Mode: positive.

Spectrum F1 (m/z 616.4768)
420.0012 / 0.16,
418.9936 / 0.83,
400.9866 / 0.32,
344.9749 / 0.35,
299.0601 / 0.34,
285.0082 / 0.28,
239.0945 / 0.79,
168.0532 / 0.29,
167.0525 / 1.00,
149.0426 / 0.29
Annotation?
Likely siloxane background ion. Estimated probability 0.95. RT = 8.6 min

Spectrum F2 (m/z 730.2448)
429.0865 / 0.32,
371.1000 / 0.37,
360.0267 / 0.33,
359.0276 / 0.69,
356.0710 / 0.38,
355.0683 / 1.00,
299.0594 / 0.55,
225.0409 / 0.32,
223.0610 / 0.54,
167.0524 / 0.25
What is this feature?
Likely siloxane background ion. Estimated probability 0.95. RT = 8.6 min

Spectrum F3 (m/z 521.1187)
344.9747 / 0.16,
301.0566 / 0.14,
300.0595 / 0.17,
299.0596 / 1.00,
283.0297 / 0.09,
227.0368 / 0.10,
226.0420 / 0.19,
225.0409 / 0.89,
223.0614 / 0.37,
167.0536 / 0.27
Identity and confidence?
Likely siloxane background ion. Estimated probability 0.95. RT = 8.5 min

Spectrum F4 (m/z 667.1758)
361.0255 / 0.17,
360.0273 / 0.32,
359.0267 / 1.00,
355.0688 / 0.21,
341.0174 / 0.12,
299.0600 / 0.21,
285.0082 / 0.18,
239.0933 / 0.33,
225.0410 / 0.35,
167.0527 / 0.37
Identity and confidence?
Likely siloxane background ion. Estimated probability 0.95. RT = 9.3 min

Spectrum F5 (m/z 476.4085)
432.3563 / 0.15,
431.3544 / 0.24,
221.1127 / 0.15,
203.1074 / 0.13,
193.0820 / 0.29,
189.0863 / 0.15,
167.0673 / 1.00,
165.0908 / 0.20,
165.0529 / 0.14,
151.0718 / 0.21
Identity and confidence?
Tentative composition C30H54NO3+. Some main peaks are unassigned, so the spectrum may be mixed. RT = 9.2 min

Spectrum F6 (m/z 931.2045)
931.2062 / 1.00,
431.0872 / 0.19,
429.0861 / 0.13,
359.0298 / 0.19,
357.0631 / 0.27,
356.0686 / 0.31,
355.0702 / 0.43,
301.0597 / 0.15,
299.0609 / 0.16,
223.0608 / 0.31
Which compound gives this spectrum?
Likely siloxane background ion. Estimated probability 0.95. RT = 9.2 min

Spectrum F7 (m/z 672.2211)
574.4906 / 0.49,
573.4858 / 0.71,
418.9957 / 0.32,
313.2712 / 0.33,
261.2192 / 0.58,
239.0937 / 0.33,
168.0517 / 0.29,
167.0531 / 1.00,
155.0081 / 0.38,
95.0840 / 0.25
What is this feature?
No annotation. RT = 8.6 min

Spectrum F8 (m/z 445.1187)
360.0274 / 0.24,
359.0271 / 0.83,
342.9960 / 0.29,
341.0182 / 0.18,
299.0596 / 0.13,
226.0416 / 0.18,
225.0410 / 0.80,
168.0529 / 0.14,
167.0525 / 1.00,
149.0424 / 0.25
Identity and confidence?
Likely siloxane background ion. Estimated probability 0.95. RT = 8.9 min

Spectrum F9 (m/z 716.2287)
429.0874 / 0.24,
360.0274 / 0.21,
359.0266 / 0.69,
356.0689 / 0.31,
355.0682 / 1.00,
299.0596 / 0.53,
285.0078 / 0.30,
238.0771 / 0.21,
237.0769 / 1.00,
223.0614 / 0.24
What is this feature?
Likely siloxane background ion. Estimated probability 0.95. RT = 9.3 min

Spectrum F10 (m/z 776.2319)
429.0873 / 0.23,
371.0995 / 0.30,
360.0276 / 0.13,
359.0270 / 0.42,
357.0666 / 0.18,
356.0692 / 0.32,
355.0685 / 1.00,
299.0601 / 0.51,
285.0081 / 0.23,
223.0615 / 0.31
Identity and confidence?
Likely siloxane background ion. Estimated probability 0.95. RT = 9.0 min

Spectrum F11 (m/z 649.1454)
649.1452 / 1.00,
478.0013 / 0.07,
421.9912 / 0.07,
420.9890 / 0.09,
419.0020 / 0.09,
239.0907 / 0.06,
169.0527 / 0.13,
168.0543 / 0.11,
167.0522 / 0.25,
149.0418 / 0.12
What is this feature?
Likely siloxane background ion. A better scan would help confirm this. Estimated probability 0.93. RT = 8.6 min

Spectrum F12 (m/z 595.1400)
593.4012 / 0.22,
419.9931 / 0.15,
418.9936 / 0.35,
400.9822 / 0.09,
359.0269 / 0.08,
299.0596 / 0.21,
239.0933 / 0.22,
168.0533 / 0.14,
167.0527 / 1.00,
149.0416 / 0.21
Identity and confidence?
Likely siloxane background ion. Estimated probability 0.95. RT = 8.6 min

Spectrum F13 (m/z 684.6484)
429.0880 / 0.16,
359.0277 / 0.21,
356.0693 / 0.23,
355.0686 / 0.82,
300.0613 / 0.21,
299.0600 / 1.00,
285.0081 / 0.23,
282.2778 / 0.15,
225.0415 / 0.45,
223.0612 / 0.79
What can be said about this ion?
The ion is C42H86NO5+. RT = 9.3 min

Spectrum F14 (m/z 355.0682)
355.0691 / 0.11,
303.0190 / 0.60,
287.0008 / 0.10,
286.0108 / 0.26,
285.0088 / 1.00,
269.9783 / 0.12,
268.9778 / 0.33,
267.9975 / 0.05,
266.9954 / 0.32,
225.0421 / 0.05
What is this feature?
Likely siloxane background ion. Estimated probability 0.95. RT = 8.4 min

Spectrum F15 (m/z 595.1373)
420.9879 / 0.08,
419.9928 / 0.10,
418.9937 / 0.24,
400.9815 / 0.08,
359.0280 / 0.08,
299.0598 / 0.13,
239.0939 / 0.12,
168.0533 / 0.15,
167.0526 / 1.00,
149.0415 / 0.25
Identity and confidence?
Likely siloxane background ion. Estimated probability 0.95. RT = 9.3 min

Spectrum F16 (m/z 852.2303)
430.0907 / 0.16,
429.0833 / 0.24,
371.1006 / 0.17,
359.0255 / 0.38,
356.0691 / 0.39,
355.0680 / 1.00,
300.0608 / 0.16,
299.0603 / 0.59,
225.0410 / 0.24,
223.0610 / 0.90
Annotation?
Likely siloxane background ion. Estimated probability 0.95. RT = 8.8 min

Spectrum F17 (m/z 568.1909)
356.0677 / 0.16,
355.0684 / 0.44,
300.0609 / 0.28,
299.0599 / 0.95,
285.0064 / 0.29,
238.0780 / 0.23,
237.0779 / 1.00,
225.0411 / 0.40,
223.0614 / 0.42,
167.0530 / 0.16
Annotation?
Likely siloxane background ion. Estimated probability 0.95. RT = 8.5 min

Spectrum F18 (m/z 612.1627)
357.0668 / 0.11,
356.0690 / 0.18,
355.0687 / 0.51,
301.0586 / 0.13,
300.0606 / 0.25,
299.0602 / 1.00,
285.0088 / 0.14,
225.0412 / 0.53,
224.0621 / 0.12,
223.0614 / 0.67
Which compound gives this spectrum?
Likely siloxane background ion. Estimated probability 0.95. RT = 8.9 min

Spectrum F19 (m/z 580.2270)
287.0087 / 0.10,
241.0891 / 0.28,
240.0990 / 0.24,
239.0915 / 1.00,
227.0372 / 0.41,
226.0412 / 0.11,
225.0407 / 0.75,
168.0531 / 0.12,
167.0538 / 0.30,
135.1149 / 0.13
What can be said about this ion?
Likely siloxane background ion. Estimated probability 0.95. RT = 8.9 min

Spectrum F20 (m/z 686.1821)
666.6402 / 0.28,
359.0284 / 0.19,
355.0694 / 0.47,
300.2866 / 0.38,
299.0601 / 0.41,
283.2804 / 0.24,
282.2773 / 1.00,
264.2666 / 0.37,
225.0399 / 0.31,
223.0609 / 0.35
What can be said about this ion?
Likely siloxane background ion. Estimated probability 0.95. RT = 9.3 min

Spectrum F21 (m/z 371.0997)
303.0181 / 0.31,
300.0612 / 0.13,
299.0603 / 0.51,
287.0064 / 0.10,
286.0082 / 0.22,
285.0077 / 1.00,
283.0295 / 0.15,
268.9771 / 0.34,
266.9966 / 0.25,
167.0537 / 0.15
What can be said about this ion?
Likely siloxane background ion. Estimated probability 0.95. RT = 9.3 min

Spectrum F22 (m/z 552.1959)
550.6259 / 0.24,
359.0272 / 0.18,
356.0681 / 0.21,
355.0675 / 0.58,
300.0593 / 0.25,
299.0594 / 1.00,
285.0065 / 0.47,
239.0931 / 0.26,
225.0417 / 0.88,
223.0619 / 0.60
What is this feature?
Likely siloxane background ion. Estimated probability 0.95. RT = 8.9 min

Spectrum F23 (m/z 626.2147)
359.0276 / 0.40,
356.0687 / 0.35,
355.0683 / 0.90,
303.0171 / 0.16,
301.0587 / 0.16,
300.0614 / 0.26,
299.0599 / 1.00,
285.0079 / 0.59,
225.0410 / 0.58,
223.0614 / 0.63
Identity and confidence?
Likely siloxane background ion. Estimated probability 0.95. RT = 9.3 min

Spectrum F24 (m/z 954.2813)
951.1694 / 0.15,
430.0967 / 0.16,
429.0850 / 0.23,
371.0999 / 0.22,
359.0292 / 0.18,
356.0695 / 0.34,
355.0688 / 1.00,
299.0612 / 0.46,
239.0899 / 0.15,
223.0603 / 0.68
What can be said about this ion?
Likely siloxane background ion. A better scan would help confirm this. Estimated probability 0.93. RT = 9.2 min

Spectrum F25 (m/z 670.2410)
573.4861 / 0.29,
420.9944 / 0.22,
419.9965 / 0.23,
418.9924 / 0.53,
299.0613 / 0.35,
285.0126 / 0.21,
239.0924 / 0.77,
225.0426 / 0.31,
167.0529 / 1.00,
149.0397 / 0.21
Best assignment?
Likely siloxane background ion. A better scan would help confirm this. Estimated probability 0.93. RT = 8.9 min

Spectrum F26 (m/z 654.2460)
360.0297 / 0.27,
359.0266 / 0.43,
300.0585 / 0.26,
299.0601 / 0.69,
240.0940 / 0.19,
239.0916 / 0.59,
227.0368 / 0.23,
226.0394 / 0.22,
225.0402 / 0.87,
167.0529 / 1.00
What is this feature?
Likely siloxane background ion. Estimated probability 0.95. RT = 9.3 min

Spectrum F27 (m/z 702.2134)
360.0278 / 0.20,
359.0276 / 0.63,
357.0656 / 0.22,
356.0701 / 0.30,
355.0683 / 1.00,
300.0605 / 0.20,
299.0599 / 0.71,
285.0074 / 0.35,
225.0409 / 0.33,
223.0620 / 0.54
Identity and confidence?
Likely siloxane background ion. Estimated probability 0.95. RT = 8.7 min

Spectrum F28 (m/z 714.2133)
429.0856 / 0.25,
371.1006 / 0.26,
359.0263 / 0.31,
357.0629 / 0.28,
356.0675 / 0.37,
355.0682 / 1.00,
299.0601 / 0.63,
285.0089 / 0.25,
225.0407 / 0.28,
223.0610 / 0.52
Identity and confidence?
Likely siloxane background ion. Estimated probability 0.95. RT = 9.3 min

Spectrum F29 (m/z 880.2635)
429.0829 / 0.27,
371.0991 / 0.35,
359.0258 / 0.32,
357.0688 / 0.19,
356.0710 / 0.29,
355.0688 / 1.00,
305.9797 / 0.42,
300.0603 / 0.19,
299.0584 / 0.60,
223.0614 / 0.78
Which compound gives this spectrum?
Likely siloxane background ion. Estimated probability 0.95. RT = 8.8 min

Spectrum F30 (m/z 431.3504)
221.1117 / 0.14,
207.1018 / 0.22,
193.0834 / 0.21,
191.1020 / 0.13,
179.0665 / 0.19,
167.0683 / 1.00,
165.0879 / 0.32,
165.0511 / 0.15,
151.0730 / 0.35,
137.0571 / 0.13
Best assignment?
Tentative composition C28H47O3+. A better scan would help confirm this. Some main peaks are unassigned, so the spectrum may be mixed. RT = 9.1 min

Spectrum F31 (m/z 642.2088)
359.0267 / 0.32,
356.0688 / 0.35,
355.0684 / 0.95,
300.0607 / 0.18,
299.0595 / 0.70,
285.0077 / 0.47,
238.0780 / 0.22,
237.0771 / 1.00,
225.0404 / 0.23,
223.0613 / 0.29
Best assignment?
Likely siloxane background ion. Estimated probability 0.95. RT = 8.9 min

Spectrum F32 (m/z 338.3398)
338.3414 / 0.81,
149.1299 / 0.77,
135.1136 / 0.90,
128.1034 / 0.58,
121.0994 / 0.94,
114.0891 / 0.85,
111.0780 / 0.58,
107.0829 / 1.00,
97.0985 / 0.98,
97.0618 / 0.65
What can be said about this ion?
Tentative composition C22H44NO+. A better scan would help confirm this. Some main peaks are unassigned, so the spectrum may be mixed. RT = 8.4 min

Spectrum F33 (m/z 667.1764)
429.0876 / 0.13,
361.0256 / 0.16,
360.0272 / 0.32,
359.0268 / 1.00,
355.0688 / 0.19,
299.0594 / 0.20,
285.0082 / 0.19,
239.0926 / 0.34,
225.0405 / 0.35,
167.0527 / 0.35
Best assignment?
Likely siloxane background ion. Estimated probability 0.95. RT = 8.7 min

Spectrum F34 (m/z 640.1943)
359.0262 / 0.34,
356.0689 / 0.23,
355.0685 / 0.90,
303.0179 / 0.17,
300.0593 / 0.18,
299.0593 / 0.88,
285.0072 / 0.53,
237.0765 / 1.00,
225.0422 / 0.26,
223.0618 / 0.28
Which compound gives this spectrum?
Likely siloxane background ion. Estimated probability 0.95. RT = 8.9 min

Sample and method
Mass spectrometer: maXis
Method: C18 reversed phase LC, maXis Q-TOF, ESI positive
Run type: blank
Dataset: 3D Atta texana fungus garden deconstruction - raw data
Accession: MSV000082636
